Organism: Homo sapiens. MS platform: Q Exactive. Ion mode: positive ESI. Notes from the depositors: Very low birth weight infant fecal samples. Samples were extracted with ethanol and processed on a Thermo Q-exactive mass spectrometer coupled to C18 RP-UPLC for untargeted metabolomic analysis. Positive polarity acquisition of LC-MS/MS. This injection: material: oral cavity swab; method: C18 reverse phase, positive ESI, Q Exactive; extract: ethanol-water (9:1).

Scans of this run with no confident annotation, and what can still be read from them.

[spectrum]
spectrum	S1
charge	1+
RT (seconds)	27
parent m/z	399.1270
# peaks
	71.0859;7 C5H11+
	73.0285;14 C3H5O2+
	89.0596;8 C4H9O2+
	111.0442;9 C6H7O2+
	129.0543;7 C6H9O3+
	140.0686;30
	147.0655;6 C6H11O4+
	165.0524;29 C7H10NaO3+
	173.0118;7
	191.0234;6
	197.0922;5
	211.0937;6 C9H16NaO4+
	237.0744;5 C10H14NaO5+
	399.1266;100 C16H24NaO10+ precursor
Interpretation: Best ion formula, uncertain: C16H24NaO10+. Estimated probability 0.51.

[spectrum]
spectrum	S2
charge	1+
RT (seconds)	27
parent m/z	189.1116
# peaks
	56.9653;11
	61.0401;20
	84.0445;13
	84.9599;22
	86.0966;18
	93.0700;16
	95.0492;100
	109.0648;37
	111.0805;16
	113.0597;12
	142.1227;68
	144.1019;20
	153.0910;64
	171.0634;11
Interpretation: Losses from the precursor: 2 H2O to 153.0910. Small ions: 86.0966 C5H12N+. Formula: undetermined. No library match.

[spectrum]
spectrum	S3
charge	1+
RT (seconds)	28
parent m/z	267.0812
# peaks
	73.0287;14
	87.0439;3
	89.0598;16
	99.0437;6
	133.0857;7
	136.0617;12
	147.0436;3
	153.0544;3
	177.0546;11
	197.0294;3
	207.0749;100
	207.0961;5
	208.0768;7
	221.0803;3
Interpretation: Small ions: 89.0598 C4H9O2+, 73.0287 C3H5O2+. Formula: undetermined. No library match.

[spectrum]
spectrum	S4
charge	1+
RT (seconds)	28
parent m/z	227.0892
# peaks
	85.0650;9 C5H9O+
	87.0442;9 C4H7O2+
	113.9638;14
	114.0664;21
	121.0649;9 C8H9O+
	137.0599;9 C8H9O2+
	149.0597;23 C9H9O2+
	167.0699;100 C9H11O3+
	168.0740;11
	177.0547;35
	186.9914;10
	205.0021;9
	209.0797;13 C9H14NaO4+
	227.0862;46
Interpretation: Best ion formula, uncertain: C9H16NaO5+. This ion alone may not settle the call. Estimated probability 0.79.

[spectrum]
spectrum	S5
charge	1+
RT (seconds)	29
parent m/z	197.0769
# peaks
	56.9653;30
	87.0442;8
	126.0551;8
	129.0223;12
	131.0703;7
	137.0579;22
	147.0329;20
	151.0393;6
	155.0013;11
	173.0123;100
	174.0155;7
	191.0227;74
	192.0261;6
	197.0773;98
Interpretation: Best ion formula, uncertain: C8H14NaO4+. This scan alone may not settle the call. Some main peaks are unassigned, so the spectrum may be mixed.

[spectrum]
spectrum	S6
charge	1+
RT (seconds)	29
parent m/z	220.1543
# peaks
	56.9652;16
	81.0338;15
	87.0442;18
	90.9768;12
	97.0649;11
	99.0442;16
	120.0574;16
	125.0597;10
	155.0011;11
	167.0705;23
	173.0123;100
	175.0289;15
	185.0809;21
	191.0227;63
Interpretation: Composition C10H22NO4+; not identified further. This scan alone may not settle the call. Some main peaks are unassigned, so the spectrum may be mixed.

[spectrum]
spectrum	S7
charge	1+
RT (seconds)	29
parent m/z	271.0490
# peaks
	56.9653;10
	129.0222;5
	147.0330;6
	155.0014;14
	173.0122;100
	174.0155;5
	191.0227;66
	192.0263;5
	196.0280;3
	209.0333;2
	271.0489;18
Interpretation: Likely metal adduct ion. Estimated probability 0.67.

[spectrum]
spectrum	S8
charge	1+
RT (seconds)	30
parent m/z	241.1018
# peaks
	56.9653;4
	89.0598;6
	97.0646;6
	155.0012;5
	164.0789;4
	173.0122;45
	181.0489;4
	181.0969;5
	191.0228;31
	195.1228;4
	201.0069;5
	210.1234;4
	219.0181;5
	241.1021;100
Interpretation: Small ions: 89.0598 C4H9O2+. Formula: undetermined. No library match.

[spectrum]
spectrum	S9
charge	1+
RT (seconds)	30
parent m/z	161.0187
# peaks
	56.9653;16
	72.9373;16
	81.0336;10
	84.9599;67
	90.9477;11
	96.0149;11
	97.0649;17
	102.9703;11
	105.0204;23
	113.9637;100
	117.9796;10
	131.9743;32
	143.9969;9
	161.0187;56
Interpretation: Formula: undetermined. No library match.

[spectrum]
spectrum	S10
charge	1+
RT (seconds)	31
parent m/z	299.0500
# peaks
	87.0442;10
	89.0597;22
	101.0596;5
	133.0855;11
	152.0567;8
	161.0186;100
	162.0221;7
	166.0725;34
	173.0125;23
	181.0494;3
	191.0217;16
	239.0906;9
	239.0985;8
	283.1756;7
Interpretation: Small ions: 89.0597 C4H9O2+, 87.0442 C4H7O2+. Formula: undetermined. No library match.

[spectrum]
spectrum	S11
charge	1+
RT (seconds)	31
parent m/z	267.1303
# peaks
	73.0286;8 C3H5O2+
	89.0596;7 C4H9O2+
	99.0442;3 C5H7O2+
	120.0806;3 C8H10N+
	133.0860;4 C6H13O3+
	136.0612;1 C4H10NO4+
	177.0554;6
	203.0229;3
	207.0622;2 C9H12NaO4+
	207.0986;2 C10H16NaO3+
	222.1123;1
	224.1261;3 C10H19NNaO3+
	245.0335;3
	267.1313;100 C11H20N2NaO4+ precursor
Interpretation: Best ion formula, uncertain: C11H20N2NaO4+. This ion alone may not settle the call. Estimated probability 0.58.

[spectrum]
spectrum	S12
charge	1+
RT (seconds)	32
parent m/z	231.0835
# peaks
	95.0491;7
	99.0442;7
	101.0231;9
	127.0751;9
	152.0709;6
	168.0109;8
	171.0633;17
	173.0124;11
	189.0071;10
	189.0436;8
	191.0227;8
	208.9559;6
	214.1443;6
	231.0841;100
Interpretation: Losses from the precursor: C2H4O2 to 171.0633. Formula: undetermined. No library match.

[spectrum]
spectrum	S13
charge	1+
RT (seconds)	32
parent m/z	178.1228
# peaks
	58.0656;17 C3H8N+
	73.0287;11
	91.0542;10 C7H7+
	99.0440;5
	105.0335;10 C7H5O+
	119.0492;40 C8H7O+
	120.0525;4
	128.9508;12
	135.9455;6
	146.9613;7
	149.0121;3
	153.0503;6
	153.9557;4
	178.1227;100 C11H16NO+ precursor
Interpretation: Likely formula C11H16NO ([M]+, ion C11H16NO+). Estimated probability 0.81.
Candidates for C11H16NO [M]+, with the chance of each: trimethyl(phenacyl)azanium, C[N+](C)(C)CC(=O)c1ccccc1 51% | other 49%

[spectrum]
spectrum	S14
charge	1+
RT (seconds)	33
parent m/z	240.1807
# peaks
	59.0496;4 C3H7O+
	83.0218;2
	89.0598;57 C4H9O2+
	90.0631;3
	105.0335;7
	107.0703;6 C4H11O3+
	133.0859;31
	134.0893;2
	151.0967;5 C6H15O4+
	163.0754;7
	177.1124;6 C8H17O4+
	179.0669;3
	195.1227;100 C8H19O5+
	196.1261;10
Interpretation: Likely 3,6,9,12-Tetraoxatetradecan-1-ol, CCOCCOCCOCCOCCO (C10H22O5, [M+NH4]+). Class: Organooxygen compounds. Estimated probability 0.73.
Candidates for C10H22O5 [M+NH4]+, with the chance of each: 3,6,9,12-Tetraoxatetradecan-1-ol, CCOCCOCCOCCOCCO 73% | other 27%

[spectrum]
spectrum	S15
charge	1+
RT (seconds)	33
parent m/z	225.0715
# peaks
	87.0441;23 C4H7O2+
	89.0599;15 C4H9O2+
	103.0390;37 C4H7O3+
	108.0441;11
	155.9747;17
	163.0960;11
	165.0525;100 C7H10NaO3+
	177.9560;12
	178.0853;11
	184.9687;11
	191.0916;31
	195.1226;13
	200.9722;17
	225.0735;74 C9H14NaO5+ precursor
Interpretation: Best ion formula, uncertain: C9H14NaO5+. Estimated probability 0.70.

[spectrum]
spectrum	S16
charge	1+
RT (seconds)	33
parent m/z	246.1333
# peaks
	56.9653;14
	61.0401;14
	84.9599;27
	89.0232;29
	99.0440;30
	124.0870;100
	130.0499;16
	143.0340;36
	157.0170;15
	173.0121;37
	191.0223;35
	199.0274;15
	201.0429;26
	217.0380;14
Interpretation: Composition C11H20NO5+; not identified further. This scan alone may not settle the call.

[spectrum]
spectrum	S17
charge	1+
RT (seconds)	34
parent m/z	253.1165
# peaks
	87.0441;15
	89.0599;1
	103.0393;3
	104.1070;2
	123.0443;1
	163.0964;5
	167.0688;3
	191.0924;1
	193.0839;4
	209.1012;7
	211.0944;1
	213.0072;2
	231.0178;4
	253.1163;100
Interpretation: Best ion formula, uncertain: C12H17N2O4+. This scan alone may not settle the call.

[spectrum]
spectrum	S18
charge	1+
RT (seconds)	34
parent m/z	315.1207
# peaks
	105.0335;15 C7H5O+ benzoyl
	149.0598;100 C9H9O2+
	150.0631;10
Interpretation: Likely Diethylene glycol dibenzoate, O=C(OCCOCCOC(=O)c1ccccc1)c1ccccc1 (C18H18O5, [M+H]+). Estimated probability 0.84.
Candidates for C18H18O5 [M+H]+, with the chance of each: Diethylene glycol dibenzoate, O=C(OCCOCCOC(=O)c1ccccc1)c1ccccc1 84% | other 16%

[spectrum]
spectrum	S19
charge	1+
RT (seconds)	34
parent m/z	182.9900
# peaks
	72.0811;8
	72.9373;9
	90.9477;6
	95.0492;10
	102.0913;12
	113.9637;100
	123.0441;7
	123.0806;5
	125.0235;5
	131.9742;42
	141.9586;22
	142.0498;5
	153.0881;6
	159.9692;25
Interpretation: Likely inorganic or metal-containing ion. This scan alone may not settle the call. Estimated probability 0.78.

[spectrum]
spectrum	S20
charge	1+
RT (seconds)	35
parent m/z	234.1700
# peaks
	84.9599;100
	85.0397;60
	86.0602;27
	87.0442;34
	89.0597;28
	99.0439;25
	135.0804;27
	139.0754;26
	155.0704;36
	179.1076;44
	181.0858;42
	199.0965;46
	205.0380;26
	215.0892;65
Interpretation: Best ion formula, uncertain: C11H24NO4+. This scan alone may not settle the call. Some main peaks are unassigned, so the spectrum may be mixed.

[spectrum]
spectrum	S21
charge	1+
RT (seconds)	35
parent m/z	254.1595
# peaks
	59.0495;11 C3H7O+
	87.0442;100 C4H7O2+
	89.0598;10 C4H9O2+
	103.0390;11 C4H7O3+
	163.0965;40 C7H15O4+
	165.0896;11
	189.0085;15
	193.0951;11
	207.0175;13
	209.1020;54 C8H17O6+
	213.0071;25
	213.9231;50
	231.0186;13
	237.0735;11
Interpretation: Likely formula C10H20O6 ([M+NH4]+, ion C10H24NO6+). Estimated probability 0.82.

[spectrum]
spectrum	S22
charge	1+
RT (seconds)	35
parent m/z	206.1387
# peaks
	71.0494;14 C4H7O+
	76.0760;100 C3H10NO+
	81.0701;19 C6H9+
	95.0492;15 C6H7O+
	102.0549;24 C4H8NO2+
	111.0804;17 C7H11O+
	113.0597;36 C6H9O2+
	125.0597;38 C7H9O2+
	137.0458;39
	153.0910;25 C9H13O2+
	170.1172;16 C9H16NO2+
	171.0652;73
	188.1281;35 C9H18NO3+
	206.1384;66 C9H20NO4+ precursor
Interpretation: [M+H]+ of C9H19NO4; probably Dexpanthenol, CC(C)(CO)C(O)C(=O)NCCCO or a near isomer. Estimated probability 0.76.
Candidates for C9H19NO4 [M+H]+, with the chance of each: Dexpanthenol, CC(C)(CO)C(O)C(=O)NCCCO 49% | 2,4-dihydroxy-N-(3-hydroxypropyl)-2,3-dimethylbutanamide, CC(CO)C(C)(O)C(=O)NCCCO 4% | CC(C)(CO)C(O)C(=O)OCCCN (in silico) 3% | other 44%

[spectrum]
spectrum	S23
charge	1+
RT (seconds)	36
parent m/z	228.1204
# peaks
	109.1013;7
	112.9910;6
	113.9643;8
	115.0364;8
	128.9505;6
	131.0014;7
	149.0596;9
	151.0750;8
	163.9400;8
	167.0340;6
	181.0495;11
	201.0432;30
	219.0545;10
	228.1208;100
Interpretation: Best ion formula, uncertain: C9H19NNaO4+. This scan alone may not settle the call.

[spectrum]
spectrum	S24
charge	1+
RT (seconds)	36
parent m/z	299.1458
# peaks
	84.9595;2
	87.0441;12 C4H7O2+
	89.0598;30 C4H9O2+
	133.0860;14 C6H13O3+
	167.0703;2
	175.0975;2 C8H15O4+
	177.1123;3 C8H17O4+
	234.1118;3
	238.1124;11
	239.0889;7 C10H16NaO5+
	259.0492;2
	280.1171;3
	283.1743;10
	299.1460;100 C13H24NaO6+ precursor
Interpretation: Best ion formula, uncertain: C13H24NaO6+. This scan alone may not settle the call. Estimated probability 0.69.

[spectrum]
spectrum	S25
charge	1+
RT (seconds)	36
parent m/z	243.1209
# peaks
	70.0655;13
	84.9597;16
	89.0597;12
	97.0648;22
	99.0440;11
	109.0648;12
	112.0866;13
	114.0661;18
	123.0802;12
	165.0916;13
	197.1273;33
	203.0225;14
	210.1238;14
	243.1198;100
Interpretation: Small ions: 89.0597 C4H9O2+, 70.0655 C4H8N+. Formula: undetermined. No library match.

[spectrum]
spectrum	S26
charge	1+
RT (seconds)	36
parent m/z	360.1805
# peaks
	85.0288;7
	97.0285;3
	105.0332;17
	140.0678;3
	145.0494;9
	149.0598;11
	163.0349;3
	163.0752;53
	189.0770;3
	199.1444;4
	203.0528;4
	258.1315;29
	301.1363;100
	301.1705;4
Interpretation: Composition C20H26NO5+; not identified further.

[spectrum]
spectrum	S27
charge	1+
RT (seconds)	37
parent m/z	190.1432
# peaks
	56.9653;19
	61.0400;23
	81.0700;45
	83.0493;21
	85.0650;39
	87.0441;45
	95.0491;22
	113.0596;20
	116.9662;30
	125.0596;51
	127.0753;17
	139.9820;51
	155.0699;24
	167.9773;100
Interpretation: Likely formula C9H16O3 ([M+NH4]+, ion C9H20NO3+). Some main peaks are unassigned, so the spectrum may be mixed.

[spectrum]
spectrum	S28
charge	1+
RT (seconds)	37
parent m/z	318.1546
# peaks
	61.0289;9 C2H5O2+
	69.0339;9 C4H5O+
	85.0286;88 C4H5O2+
	91.0390;7 C3H7O3+
	97.0286;24 C5H5O2+
	109.0285;8 C6H5O2+
	121.0648;81 C8H9O+
	127.0392;31 C6H7O3+
	145.0495;47 C6H9O4+
	156.1022;8 C8H14NO2+
	163.0603;7 C6H11O5+
	180.0867;24 C6H14NO5+
	187.0754;16 C12H11O2+
	259.1150;100
Interpretation: Composition C14H24NO7+; not identified further. Class: Organooxygen compounds. Estimated probability 1.00.

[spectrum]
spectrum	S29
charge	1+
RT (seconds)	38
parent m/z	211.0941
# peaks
	87.0441;4 C4H7O2+
	89.0598;93 C4H9O2+
	105.0335;55 C7H5O+
	106.0369;4
	107.0703;8 C4H11O3+
	133.0859;40 C6H13O3+
	149.0598;100
	150.0634;11
	151.0966;8 C6H15O4+
	177.1122;7
	189.0073;3
	195.1227;70
	207.0173;3
	211.0919;40 C9H16NaO4+ precursor
Interpretation: Likely formula C9H16O4 ([M+Na]+, ion C9H16NaO4+). This ion alone may not settle the call. Estimated probability 0.79.
